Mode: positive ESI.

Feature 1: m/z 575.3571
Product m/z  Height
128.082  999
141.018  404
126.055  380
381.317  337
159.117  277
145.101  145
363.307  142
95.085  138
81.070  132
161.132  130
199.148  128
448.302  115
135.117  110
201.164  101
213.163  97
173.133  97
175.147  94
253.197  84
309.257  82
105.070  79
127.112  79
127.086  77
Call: Tentative composition C33H51O8+. tR 4.8 min.

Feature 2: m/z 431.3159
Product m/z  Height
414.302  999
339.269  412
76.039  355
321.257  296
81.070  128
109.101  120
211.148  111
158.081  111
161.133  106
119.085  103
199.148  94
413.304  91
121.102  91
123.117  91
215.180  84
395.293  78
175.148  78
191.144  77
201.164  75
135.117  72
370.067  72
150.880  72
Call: Tentative composition C27H43O4+. Some main peaks are unassigned, so the spectrum may be mixed. tR 5.1 min.

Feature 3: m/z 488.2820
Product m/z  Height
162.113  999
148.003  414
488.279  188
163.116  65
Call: Candidate ion formulas, none certain: C28H42NO4S+ (91% of fragment height). Fragments with one fitting formula: 162.113 C7H16NO3+. tR 5.4 min.

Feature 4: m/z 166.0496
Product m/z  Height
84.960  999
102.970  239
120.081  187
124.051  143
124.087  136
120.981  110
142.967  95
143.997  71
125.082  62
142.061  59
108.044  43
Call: Tentative composition C8H8NO3+. This spectrum alone may not be enough to confirm it. Some main peaks are unassigned, so the spectrum may be mixed. tR 6.5 min.

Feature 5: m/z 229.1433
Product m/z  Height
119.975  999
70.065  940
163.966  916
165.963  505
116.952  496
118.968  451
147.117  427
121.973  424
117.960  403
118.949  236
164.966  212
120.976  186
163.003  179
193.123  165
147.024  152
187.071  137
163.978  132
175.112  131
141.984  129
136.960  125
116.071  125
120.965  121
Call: Mass differences fit 2 H2O to 193.123, 3 H2O to 175.112. Fragments with one fitting formula: 70.065 C4H8N+. tR 7.5 min.

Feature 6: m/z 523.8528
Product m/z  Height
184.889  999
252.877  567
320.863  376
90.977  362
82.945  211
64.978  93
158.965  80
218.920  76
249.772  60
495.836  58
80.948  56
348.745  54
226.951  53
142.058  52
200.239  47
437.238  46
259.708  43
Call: Reads as inorganic or metal-containing ion. (p = 0.80). tR 11.8 min.

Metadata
Organism: Homo sapiens
MS platform: Q Exactive
Method: C18 RP-UHPLC, positive mode, Q Exactive
Clinical group: type 1 diabetes, overweight
Material: urine
Data set: IIN - Seed Urine Data
